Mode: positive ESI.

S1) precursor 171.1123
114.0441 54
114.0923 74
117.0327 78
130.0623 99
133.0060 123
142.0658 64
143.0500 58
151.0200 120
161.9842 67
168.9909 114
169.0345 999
Ion formula probably C8H15N2O2+. Much of the strong signal is not assigned to this ion. It comes off at 1.0 min.

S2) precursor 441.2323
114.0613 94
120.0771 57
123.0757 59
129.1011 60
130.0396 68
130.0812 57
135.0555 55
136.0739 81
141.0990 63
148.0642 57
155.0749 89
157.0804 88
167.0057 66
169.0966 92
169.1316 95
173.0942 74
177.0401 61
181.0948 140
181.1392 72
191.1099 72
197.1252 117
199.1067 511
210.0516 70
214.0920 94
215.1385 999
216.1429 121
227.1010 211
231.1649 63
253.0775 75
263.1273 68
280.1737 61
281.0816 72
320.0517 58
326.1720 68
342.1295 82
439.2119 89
Ion C20H33N4O7+, likely [M+H]+ of C20H32N4O7; structure open. This scan alone may not settle the call. It comes off at 1.2 min.
Chance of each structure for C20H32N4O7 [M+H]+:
- 0.11 CC(C)C(NC(=O)C1CCCN1)C(=O)NC(CCC(=O)O)C(=O)N1CCCC1C(=O)O (in silico)
- 0.89 something else
Peaks:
- 342.1295 C14H20N3O7+ (loss of C6H13N)
- 280.1737 C12H26NO6+ (loss of C8H7N3O)
- 263.1273 C15H19O4+ (loss of C5H14N4O3)
- 253.0775 C6H13N4O7+ (loss of C14H20)
- 227.1010 C10H15N2O4+
- 215.1385 C10H19N2O3+
- 214.0920 C6H16NO7+
- 199.1067 C9H15N2O3+
- 181.0948 C9H13N2O2+
- 177.0401 C7H5N4O2+
- 173.0942 C12H13O+
- 169.1316 C9H17N2O+
- 169.0966 C8H13N2O2+
- 136.0739 C8H10NO+
- 135.0555 C7H7N2O+
- 130.0396 C7H4N3+
- 129.1011 C6H13N2O+
- 123.0757 C3H11N2O3+

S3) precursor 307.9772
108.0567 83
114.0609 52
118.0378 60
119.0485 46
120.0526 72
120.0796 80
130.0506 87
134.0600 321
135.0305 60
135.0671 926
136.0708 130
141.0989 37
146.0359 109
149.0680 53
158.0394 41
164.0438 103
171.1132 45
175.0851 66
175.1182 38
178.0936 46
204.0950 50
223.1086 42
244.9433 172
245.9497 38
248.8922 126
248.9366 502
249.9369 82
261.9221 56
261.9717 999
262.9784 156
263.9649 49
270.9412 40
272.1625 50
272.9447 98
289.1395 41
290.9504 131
Reads as metal adduct ion. It comes off at 0.9 min.

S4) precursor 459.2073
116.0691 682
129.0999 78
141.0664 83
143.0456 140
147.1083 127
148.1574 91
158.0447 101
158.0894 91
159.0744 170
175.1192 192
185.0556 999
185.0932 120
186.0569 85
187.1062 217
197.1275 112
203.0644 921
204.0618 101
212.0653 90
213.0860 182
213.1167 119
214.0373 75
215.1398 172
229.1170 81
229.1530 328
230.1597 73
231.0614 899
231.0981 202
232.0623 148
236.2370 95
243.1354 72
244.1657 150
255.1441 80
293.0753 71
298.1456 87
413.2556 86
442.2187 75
Low-mass fragments fit 116.0691 C5H10NO2+. It comes off at 2.5 min.

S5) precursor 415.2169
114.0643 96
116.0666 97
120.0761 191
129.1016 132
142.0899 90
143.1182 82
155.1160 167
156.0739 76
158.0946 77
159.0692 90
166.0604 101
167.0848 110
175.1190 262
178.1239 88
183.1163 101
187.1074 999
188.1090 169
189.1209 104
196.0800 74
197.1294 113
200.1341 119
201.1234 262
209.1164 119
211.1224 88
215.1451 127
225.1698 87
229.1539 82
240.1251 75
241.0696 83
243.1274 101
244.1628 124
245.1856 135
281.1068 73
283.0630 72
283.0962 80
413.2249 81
Low-mass fragments fit 143.1182 C7H15N2O+, 114.0643 C4H8N3O+. It comes off at 2.5 min.

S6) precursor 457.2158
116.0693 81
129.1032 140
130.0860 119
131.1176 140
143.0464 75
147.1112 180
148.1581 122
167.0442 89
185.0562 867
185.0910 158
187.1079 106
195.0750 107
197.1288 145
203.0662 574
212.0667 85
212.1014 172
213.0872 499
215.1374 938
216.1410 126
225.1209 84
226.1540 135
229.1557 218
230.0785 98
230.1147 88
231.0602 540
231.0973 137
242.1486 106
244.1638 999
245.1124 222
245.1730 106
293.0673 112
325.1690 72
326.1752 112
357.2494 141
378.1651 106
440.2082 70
Tentative formulas, best first: C21H33N2O9+ 0.09. Low-mass fragments fit 116.0693 C5H10NO2+. It comes off at 2.4 min.

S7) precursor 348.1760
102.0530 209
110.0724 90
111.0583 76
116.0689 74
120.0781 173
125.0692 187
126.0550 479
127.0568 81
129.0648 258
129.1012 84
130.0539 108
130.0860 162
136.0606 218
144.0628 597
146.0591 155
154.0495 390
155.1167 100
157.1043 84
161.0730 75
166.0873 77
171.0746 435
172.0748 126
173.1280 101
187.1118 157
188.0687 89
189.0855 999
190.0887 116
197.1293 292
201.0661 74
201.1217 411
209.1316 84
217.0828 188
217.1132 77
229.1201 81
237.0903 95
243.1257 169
Ion C14H26N3O7+, likely [M+H]+ of C14H25N3O7; structure open. This scan alone may not settle the call. It comes off at 0.8 min.
Chance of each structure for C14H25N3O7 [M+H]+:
- 0.10 Ser-Glu-Leu, CC(C)CC(NC(=O)C(CCC(=O)O)NC(=O)C(N)CO)C(=O)O
- 0.08 Ser-Glu-Ile, CCC(C)C(NC(=O)C(CCC(=O)O)NC(=O)C(N)CO)C(=O)O
- 0.82 something else
Peaks:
- 201.1217 C9H17N2O3+ (loss of C5H9NO4)
- 201.0661 C11H9N2O2+ (loss of C3H17NO5)
- 189.0855 C7H13N2O4+ (loss of C7H13NO3)
- 188.0687 C11H10NO2+ (loss of C3H16N2O5)
- 187.1118 C13H15O+ (loss of CH11N3O6)
- 173.1280 C8H17N2O2+ (loss of C6H9NO5)
- 172.0748 C11H10NO+ (loss of C3H16N2O6)
- 171.0746 C7H11N2O3+ (loss of C7H15NO4)
- 155.1167 C8H15N2O+ (loss of C6H11NO6)
- 154.0495 C7H8NO3+ (loss of C7H18N2O4)
- 146.0591 C9H8NO+
- 136.0606 C4H10NO4+
- 130.0860 C6H12NO2+
- 129.1012 C6H13N2O+
- 129.0648 C5H9N2O2+
- 126.0550 C6H8NO2+
- 125.0692 C6H9N2O+
- 116.0689 C5H10NO2+
- 102.0530 C4H8NO2+

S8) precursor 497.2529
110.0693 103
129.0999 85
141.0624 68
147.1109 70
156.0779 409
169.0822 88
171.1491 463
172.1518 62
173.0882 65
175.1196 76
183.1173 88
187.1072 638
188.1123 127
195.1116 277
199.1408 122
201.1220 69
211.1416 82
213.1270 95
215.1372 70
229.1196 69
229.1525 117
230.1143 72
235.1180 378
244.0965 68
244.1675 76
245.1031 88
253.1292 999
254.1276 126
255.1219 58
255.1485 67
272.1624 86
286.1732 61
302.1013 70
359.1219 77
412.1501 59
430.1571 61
Low-mass fragments fit 147.1109 C6H15N2O2+. It comes off at 2.7 min.

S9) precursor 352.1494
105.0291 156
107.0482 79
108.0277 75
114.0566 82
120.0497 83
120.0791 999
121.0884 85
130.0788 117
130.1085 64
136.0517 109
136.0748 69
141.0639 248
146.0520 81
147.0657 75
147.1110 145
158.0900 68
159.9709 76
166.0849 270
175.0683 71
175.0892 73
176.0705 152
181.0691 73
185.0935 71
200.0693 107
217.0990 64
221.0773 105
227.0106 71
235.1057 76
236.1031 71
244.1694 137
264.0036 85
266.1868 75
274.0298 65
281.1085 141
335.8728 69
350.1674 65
Ion C16H22N3O6+, likely [M+H]+ of C16H21N3O6; structure open. It comes off at 1.6 min.
Chance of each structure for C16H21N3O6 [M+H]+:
- 0.16 Glu-Gly-Phe, NC(CCC(=O)O)C(=O)NCC(=O)NC(Cc1ccccc1)C(=O)O
- 0.10 Ala-Asp-Phe, CC(N)C(=O)NC(CC(=O)O)C(=O)NC(Cc1ccccc1)C(=O)O
- 0.07 Phe-Asp-Ala, CC(NC(=O)C(CC(=O)O)NC(=O)C(N)Cc1ccccc1)C(=O)O
- 0.04 Asp-Phe-Ala, CC(NC(=O)C(Cc1ccccc1)NC(=O)C(N)CC(=O)O)C(=O)O
- 0.63 something else
Peaks:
- 235.1057 C12H15N2O3+ (loss of C4H7NO3)
- 221.0773 C7H13N2O6+ (loss of C9H9N)
- 200.0693 C12H10NO2+ (loss of C4H12N2O4)
- 181.0691 C6H13O6+ (loss of C10H9N3)
- 176.0705 C10H10NO2+ (loss of C6H12N2O4)
- 166.0849 C9H12NO2+ (loss of C7H10N2O4)
- 158.0900 C6H12N3O2+ (loss of C10H10O4)
- 147.1110 C6H15N2O2+
- 147.0657 C6H11O4+
- 141.0639 C6H9N2O2+
- 136.0748 C8H10NO+
- 120.0791 C8H10N+
- 108.0277 C2H6NO4+
- 107.0482 C7H7O+
- 105.0291 C2H5N2O3+

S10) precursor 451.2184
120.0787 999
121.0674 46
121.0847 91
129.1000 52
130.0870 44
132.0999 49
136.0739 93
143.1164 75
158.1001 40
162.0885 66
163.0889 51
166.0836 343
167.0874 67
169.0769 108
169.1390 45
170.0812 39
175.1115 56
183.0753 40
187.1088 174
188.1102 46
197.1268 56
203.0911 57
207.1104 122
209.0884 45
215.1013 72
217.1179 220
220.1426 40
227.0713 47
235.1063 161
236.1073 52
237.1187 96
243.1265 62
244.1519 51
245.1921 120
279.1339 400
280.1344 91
Ion C21H31N4O7+, likely [M+H]+ of C21H30N4O7; structure open. This scan alone may not settle the call. It comes off at 2.6 min.
Chance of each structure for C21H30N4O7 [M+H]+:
- 0.17 CC(O)C(NC(=O)C1CCCN1C(=O)C(Cc1ccccc1)NC(=O)C(N)CO)C(=O)O (in silico)
- 0.83 something else
Peaks:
- 244.1519 C12H22NO4+
- 243.1265 C6H19N4O6+
- 237.1187 C7H17N4O5+
- 235.1063 C12H15N2O3+
- 220.1426 C12H18N3O+
- 217.1179 C9H17N2O4+
- 215.1013 C9H15N2O4+
- 207.1104 C11H15N2O2+
- 197.1268 C10H17N2O2+
- 183.0753 C8H11N2O3+
- 175.1115 C12H15O+
- 143.1164 C7H15N2O+
- 136.0739 C8H10NO+
- 129.1000 C6H13N2O+
- 120.0787 C8H10N+

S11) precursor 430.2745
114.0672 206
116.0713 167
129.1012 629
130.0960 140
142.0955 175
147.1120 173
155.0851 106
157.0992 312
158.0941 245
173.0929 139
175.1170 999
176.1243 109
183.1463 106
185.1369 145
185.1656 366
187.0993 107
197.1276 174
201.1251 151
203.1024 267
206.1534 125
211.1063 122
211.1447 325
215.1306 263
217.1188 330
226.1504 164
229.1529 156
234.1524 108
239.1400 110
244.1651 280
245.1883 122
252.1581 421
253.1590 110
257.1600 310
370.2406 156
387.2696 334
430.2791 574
Precursor loses HNCO to 387.2696. Low-mass fragments fit 155.0851 C12H11+, 116.0713 C5H10NO2+. It comes off at 2.3 min.

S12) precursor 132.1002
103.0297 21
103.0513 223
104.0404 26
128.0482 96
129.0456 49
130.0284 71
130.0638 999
Ion formula probably C6H14NO2+. This scan alone may not settle the call. Much of the strong signal is not assigned to this ion. It comes off at 0.7 min.

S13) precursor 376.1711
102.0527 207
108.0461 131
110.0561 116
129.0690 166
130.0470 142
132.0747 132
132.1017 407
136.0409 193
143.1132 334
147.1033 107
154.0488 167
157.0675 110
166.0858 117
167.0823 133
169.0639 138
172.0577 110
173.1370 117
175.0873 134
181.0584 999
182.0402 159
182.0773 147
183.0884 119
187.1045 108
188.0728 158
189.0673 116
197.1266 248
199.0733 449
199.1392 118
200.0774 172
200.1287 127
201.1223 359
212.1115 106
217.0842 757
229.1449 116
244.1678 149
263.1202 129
Not annotated. It comes off at 1.0 min.

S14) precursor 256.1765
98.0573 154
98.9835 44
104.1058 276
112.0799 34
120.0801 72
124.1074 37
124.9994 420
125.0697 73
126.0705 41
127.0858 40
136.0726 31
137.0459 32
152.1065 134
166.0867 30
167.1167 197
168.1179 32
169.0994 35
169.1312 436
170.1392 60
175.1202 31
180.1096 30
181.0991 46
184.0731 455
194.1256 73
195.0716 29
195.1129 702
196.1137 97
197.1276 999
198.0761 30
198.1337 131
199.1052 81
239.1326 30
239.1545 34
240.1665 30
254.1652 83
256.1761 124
Low-mass fragments fit 120.0801 C8H10N+, 104.1058 C5H14NO+. Often a marker: 104.1058 (choline); isomers are possible. It comes off at 0.5 min.

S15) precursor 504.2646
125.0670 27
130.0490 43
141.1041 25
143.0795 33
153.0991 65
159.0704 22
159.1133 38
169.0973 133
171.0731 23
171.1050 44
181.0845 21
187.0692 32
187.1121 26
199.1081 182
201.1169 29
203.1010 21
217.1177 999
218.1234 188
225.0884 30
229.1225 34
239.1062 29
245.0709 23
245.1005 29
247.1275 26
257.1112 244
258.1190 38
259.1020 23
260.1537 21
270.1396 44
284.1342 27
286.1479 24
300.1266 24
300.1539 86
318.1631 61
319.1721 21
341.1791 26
Ion formula probably C21H38N5O9+. This scan alone may not settle the call. It comes off at 0.9 min.
Peaks:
- 318.1631 C13H24N3O6+ (loss of C8H14N2O3)
- 300.1539 C13H22N3O5+
- 270.1396 C7H20N5O6+
- 257.1112 C11H17N2O5+
- 217.1177 C9H17N2O4+
- 199.1081 C9H15N2O3+
- 169.0973 C8H13N2O2+
- 130.0490 C5H8NO3+

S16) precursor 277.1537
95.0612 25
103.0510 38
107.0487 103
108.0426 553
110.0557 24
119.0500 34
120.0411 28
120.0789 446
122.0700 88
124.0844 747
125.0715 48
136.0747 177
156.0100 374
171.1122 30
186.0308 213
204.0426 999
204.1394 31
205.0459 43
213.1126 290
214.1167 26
Ion formula C15H21N2O3+; adduct and structure open. This scan alone may not settle the call. It comes off at 2.6 min.

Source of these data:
Source given for the study: animalia
Mass spectrometer: maXis
Preparation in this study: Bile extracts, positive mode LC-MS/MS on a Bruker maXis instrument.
Method: positive mode LC-MS/MS, maXis
Material: bile
Data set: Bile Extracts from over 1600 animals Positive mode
